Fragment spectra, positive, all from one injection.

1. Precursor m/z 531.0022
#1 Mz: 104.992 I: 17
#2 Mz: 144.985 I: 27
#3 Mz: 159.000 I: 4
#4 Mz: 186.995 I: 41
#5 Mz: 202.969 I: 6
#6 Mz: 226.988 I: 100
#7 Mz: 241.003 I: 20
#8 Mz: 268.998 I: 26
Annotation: Likely inorganic or metal-containing ion. A better scan would help confirm this. RT 2.7 min.

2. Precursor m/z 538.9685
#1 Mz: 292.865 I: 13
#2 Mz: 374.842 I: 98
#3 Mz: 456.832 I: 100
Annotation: Likely inorganic or metal-containing ion. RT 2.7 min.

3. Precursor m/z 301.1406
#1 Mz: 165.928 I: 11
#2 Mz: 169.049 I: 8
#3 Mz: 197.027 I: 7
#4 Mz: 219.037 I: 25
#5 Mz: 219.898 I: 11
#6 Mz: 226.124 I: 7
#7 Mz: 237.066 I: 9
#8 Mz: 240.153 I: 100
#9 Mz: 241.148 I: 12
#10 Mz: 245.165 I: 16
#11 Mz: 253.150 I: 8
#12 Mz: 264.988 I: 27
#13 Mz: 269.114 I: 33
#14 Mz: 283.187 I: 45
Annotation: Tentative composition C16H22NaO4+. A better scan would help confirm this. RT 2.9 min.

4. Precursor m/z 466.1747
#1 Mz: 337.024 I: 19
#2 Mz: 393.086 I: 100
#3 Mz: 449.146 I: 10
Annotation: Tentative formulas, best first: C28H24N3O4+ 0.81. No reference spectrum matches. RT 3.1 min.

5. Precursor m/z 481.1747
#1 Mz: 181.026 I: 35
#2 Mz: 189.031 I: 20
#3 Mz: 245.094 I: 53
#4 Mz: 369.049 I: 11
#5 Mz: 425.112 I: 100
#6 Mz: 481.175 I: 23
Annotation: Neutral losses: C4H8 to 425.112. Tentative formulas, best first: C20H35O9P2+ 0.12. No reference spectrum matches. RT 3.1 min.

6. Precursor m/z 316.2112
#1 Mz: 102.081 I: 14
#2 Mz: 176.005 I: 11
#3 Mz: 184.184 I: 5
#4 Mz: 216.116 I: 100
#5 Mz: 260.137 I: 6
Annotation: Ion formula C16H30NO5+; adduct and structure open. A better scan would help confirm this. RT 3.1 min.

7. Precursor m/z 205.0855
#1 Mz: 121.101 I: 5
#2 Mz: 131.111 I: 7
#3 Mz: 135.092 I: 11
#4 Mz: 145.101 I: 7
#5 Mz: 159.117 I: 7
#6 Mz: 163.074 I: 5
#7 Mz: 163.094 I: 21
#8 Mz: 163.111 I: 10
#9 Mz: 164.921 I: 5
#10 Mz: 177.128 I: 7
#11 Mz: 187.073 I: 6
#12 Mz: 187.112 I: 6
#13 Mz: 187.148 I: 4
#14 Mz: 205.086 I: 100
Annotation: Tentative composition C12H13O3+. A better scan would help confirm this. RT 3.2 min.

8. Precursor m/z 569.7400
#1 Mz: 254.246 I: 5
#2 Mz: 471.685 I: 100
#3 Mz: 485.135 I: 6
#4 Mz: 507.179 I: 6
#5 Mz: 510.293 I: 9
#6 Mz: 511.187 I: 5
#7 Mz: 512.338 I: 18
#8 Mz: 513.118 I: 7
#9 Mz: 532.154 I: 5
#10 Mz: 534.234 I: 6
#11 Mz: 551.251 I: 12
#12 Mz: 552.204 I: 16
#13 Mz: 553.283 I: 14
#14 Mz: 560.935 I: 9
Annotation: Likely inorganic or metal-containing ion. A better scan would help confirm this. RT 3.3 min.

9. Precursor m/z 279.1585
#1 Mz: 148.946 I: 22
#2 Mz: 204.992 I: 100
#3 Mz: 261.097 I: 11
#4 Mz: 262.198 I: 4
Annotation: Ion formula C16H23O4+; adduct and structure open. A better scan would help confirm this. Some main peaks are unassigned, so the spectrum may be mixed. RT 3.4 min.

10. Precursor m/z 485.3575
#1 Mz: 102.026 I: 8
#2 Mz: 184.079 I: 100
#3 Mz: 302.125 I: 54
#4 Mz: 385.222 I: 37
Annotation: Ion formula C26H49N2O6+; adduct and structure open. A better scan would help confirm this. Some main peaks are unassigned, so the spectrum may be mixed. RT 3.4 min.

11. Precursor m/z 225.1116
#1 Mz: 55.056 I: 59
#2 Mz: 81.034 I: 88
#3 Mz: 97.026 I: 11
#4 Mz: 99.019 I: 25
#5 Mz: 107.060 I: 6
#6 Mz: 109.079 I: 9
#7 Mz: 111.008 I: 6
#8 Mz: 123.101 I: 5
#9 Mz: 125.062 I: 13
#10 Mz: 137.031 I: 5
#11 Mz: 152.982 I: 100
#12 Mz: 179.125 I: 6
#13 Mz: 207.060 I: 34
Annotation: Low-mass fragments fit 111.008 C5H3O3+, 107.060 C6H7N2+, 81.034 C5H5O+. No confident formula. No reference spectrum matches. RT 3.7 min.

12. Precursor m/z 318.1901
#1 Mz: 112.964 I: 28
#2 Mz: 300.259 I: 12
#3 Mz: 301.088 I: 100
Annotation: Tentative composition C15H28NO6+. A better scan would help confirm this. Some main peaks are unassigned, so the spectrum may be mixed. RT 3.7 min.

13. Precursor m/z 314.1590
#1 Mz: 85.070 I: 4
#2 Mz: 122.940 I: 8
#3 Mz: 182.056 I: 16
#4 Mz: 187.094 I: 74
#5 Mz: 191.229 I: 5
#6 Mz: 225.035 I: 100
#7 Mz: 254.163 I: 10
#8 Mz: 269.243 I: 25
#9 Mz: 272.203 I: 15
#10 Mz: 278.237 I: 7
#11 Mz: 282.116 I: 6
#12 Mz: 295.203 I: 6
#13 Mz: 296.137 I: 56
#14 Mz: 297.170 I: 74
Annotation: Tentative composition C15H24NO6+. A better scan would help confirm this. Some main peaks are unassigned, so the spectrum may be mixed. RT 3.7 min.

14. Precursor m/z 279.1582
#1 Mz: 95.085 I: 4 assignment: C7H11+
#2 Mz: 129.055 I: 5 assignment: C6H9O3+
#3 Mz: 149.023 I: 100 assignment: C8H5O3+
#4 Mz: 279.156 I: 6 assignment: C16H23O4+ (precursor)
Annotation: Tentatively Dibutyl phthalate, CCCCOC(=O)c1ccccc1C(=O)OCCCC or a related isomer (C16H22O4, [M+H]+). Class: Benzene and substituted derivatives. RT 3.9 min.
Ranked candidates for C16H22O4 [M+H]+: Dibutyl phthalate, CCCCOC(=O)c1ccccc1C(=O)OCCCC, p=51%; Diisobutyl phthalate, CC(C)COC(=O)c1ccccc1C(=O)OCC(C)C, p=7%; MEHP, CCCCC(CC)COC(=O)c1ccccc1C(=O)O, p=5%; something else, p=37%

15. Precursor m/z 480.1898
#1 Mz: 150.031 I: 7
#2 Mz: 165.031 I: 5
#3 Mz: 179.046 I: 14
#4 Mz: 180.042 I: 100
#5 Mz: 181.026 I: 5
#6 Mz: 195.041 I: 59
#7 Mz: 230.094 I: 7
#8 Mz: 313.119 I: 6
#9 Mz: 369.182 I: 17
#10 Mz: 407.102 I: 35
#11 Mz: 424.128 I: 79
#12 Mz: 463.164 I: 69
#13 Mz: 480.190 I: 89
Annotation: Neutral losses: NH3 to 463.164, C4H8 to 424.128. No confident formula. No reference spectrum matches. RT 4.0 min.

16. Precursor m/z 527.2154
#1 Mz: 101.059 I: 4 assignment: C5H9O2+
#2 Mz: 127.015 I: 63 assignment: C2H8O4P+
#3 Mz: 179.047 I: 11 assignment: C6H12O4P+
#4 Mz: 189.031 I: 20 assignment: C7H10O4P+
#5 Mz: 197.057 I: 18 assignment: C6H14O5P+
#6 Mz: 227.068 I: 100 assignment: C7H16O6P+
#7 Mz: 241.062 I: 23 assignment: C11H14O4P+
#8 Mz: 245.094 I: 50 assignment: C11H18O4P+
#9 Mz: 401.208 I: 91 assignment: C20H34O6P+
Annotation: Ion C22H41O10P2+, likely [M+H]+ of C22H40O10P2; structure open. RT 4.3 min.
Ranked candidates for C22H40O10P2 [M+H]+: COP(=O)(OC)OCC(CO)(CO)COP(=O)(OC)Oc1ccc(C(C)(C)C)cc1C(C)(C)C (in silico), p=14%; something else, p=86%

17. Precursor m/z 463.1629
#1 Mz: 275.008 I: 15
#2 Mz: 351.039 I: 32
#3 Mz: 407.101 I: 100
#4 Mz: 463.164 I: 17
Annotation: Neutral losses: C4H8 to 407.101. Tentative formulas, best first: C20H33O8P2+ 0.46; C25H29NaO5P+ 0.09. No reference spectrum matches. RT 4.4 min.

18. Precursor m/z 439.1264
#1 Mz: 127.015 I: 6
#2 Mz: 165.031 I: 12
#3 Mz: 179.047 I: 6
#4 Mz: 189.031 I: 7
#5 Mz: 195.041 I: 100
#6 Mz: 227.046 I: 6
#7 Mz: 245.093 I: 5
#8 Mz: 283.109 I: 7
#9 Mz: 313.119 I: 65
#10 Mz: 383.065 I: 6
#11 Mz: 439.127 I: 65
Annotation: Tentative formulas, best first: C22H25NaO6P+ 0.29. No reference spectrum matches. RT 4.5 min.

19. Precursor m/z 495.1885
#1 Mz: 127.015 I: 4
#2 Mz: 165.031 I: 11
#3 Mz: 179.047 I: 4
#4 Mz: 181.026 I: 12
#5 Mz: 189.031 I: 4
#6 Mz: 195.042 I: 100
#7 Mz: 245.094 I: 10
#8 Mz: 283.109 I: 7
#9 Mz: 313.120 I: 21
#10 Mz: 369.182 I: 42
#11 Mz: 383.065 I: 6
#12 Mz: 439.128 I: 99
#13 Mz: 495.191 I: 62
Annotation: Neutral losses: C4H8 to 439.128. Tentative formulas, best first: C21H37O9P2+ 0.76. Top candidate: [M+H]+ of C21H36O9P2. If C21H37O9P2+: main product ions: 439.128 C17H29O9P2+, 383.065 C13H21O9P2+, 369.182 C19H30O5P+, 313.120 C15H22O5P+, 283.109 C14H20O4P+, 245.094 C11H18O4P+, 195.042 C6H12O5P+, 189.031 C7H10O4P+, 181.026 C5H10O5P+, 179.047 C6H12O4P+, 165.031 C5H10O4P+, 127.015 C2H8O4P+. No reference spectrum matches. RT 4.5 min.

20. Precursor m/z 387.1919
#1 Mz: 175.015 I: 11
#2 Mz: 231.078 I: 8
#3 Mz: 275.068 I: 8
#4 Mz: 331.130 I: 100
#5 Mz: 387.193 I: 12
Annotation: Neutral losses: C4H8 to 331.130. Tentative formulas, best first: C19H32O6P+ 0.60; C24H28NaO3+ 0.10. If C19H32O6P+: fragments: 331.130 C15H24O6P+, 275.068 C11H16O6P+, 231.078 C10H16O4P+, 175.015 C6H8O4P+. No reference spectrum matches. RT 4.6 min.

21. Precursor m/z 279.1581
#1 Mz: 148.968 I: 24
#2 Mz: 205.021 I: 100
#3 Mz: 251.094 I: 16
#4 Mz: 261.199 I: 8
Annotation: Ion formula C16H23O4+; adduct and structure open. A better scan would help confirm this. Some main peaks are unassigned, so the spectrum may be mixed. RT 4.8 min.

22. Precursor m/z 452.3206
#1 Mz: 107.070 I: 10 assignment: C4H11O3+
#2 Mz: 111.044 I: 9 assignment: C6H7O2+
#3 Mz: 145.122 I: 69 assignment: C8H17O2+ (*CCOCCOCCCC)
#4 Mz: 155.070 I: 66 assignment: C8H11O3+
#5 Mz: 157.086 I: 22 assignment: C8H13O3+
#6 Mz: 163.133 I: 100 assignment: C8H19O3+ (*OCCOCCOCCCC)
#7 Mz: 173.081 I: 13 assignment: C8H13O4+
#8 Mz: 217.107 I: 38 assignment: C10H17O5+
#9 Mz: 255.159 I: 31
#10 Mz: 261.133 I: 12
#11 Mz: 273.170 I: 5
#12 Mz: 317.195 I: 56
Annotation: [M+NH4]+ of C22H42O8, probably Bis[2-(2-butoxyethoxy)ethyl] hexandioate, CCCCOCCOCCOC(=O)CCCCC(=O)OCCOCCOCCCC. RT 4.9 min.
Ranked candidates for C22H42O8 [M+NH4]+: Bis[2-(2-butoxyethoxy)ethyl] hexandioate, CCCCOCCOCCOC(=O)CCCCC(=O)OCCOCCOCCCC, p=72%; bis[2-[2-(2-methylpropoxy)ethoxy]ethyl] hexanedioate, CC(C)COCCOCCOC(=O)CCCCC(=O)OCCOCCOCC(C)C, p=7%; bis[2-(2-butoxyethoxy)ethyl] 3-methylpentanedioate, CCCCOCCOCCOC(=O)CC(C)CC(=O)OCCOCCOCCCC, p=3%; something else, p=18%

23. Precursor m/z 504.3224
#1 Mz: 319.109 I: 6 assignment: C17H20O4P+
#2 Mz: 375.172 I: 100 assignment: C21H28O4P+
#3 Mz: 431.233 I: 70 assignment: C25H36O4P+ loss of C4H11N
#4 Mz: 487.296 I: 21 assignment: C29H44O4P+ loss of NH3
Annotation: Tentative composition C29H47NO4P+. RT 5.0 min.
Ranked candidates for C29H43O4P [M+NH4]+: CC(C)(C)c1cc2c(c(C(C)(C)C)c1)OP(=O)(O)Oc1c(cc(C(C)(C)C)cc1C(C)(C)C)C2, p=47%; something else, p=53%

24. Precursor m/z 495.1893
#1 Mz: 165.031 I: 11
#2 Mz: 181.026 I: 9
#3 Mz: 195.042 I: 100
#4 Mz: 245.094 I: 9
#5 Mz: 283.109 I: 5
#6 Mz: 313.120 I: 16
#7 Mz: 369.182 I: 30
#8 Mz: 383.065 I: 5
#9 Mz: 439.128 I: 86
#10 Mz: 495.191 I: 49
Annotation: Neutral losses: C4H8 to 439.128. Tentative formulas, best first: C21H37O9P2+ 0.87. Top candidate: [M+H]+ of C21H36O9P2. If C21H37O9P2+: fragment formulas: 439.128 C17H29O9P2+, 383.065 C13H21O9P2+, 369.182 C19H30O5P+, 313.120 C15H22O5P+, 283.109 C14H20O4P+, 245.094 C11H18O4P+, 195.042 C6H12O5P+, 181.026 C5H10O5P+, 165.031 C5H10O4P+. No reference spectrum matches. RT 5.0 min.

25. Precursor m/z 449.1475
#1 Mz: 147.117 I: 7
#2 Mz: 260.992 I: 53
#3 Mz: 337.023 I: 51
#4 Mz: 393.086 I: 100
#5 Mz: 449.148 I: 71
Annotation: Neutral losses: C4H8 to 393.086. Tentative formulas, best first: C19H31O8P2+ 0.55; C24H27NaO5P+ 0.20. Top candidate: [M+H]+ of C19H30O8P2. If C19H31O8P2+: assigned ions: 393.086 C15H23O8P2+, 337.023 C11H15O8P2+, 260.992 C5H11O8P2+, 147.117 C11H15+. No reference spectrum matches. RT 5.1 min.

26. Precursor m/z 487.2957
#1 Mz: 319.109 I: 18 assignment: C17H20O4P+
#2 Mz: 375.172 I: 100 assignment: C21H28O4P+
#3 Mz: 431.234 I: 17 assignment: C25H36O4P+ loss of C4H8
Annotation: Tentatively CC(C)(C)c1cc2c(c(C(C)(C)C)c1)OP(=O)(O)Oc1c(cc(C(C)(C)C)cc1C(C)(C)C)C2 (C29H43O4P, [M+H]+). Class: Organic phosphoric acids and derivatives. RT 5.3 min.
Ranked candidates for C29H43O4P [M+H]+: CC(C)(C)c1cc2c(c(C(C)(C)C)c1)OP(=O)(O)Oc1c(cc(C(C)(C)C)cc1C(C)(C)C)C2, p=54%; CC(C)(C)c1ccc2c(C(C)(C)C)c1Cc1c(C(C)(C)C)ccc(c1C(C)(C)C)OP(=O)(O)O2, p=4%; COP1(=O)Oc2c(cc(C(C)(C)C)cc2C(C)(C)C)-c2cc(C(C)(C)C)cc(C(C)(C)C)c2O1, p=4%; CC(C)(C)c1cc2c(c(C(C)(C)C)c1)Cc1c(cc(C(C)(C)C)cc1C(C)(C)C)OP(=O)(O)O2, p=4%; something else, p=34%

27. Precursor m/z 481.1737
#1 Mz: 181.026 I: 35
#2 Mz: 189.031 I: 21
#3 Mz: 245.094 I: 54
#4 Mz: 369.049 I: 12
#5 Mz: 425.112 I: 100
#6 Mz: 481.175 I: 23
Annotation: Neutral losses: C4H8 to 425.112. Tentative formulas, best first: C20H35O9P2+ 0.42; C25H31NaO6P+ 0.21. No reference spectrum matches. RT 5.3 min.

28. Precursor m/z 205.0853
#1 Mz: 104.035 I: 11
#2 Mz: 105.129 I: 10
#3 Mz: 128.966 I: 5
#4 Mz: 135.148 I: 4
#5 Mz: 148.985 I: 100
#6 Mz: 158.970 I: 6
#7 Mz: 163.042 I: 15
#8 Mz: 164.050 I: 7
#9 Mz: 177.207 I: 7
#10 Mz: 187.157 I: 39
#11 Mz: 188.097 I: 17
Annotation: Tentative composition C12H13O3+. A better scan would help confirm this. Some main peaks are unassigned, so the spectrum may be mixed. RT 5.4 min.

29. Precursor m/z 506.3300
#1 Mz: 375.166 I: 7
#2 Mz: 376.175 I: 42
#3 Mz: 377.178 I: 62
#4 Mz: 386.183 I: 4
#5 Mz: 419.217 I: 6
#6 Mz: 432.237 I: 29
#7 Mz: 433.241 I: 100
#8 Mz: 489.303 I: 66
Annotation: Tentative composition C29H47NO4P+. The selected precursor is its M+2 isotope peak. RT 5.5 min.

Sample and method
Organism or sample type: Homo sapiens
Mass spectrometer: LTQ Velos ETD
Method: LC-MS/MS lipidomics, positive mode
Clinical group: undiagnosed disease patient or relative
Material: cerebrospinal fluid
Dataset: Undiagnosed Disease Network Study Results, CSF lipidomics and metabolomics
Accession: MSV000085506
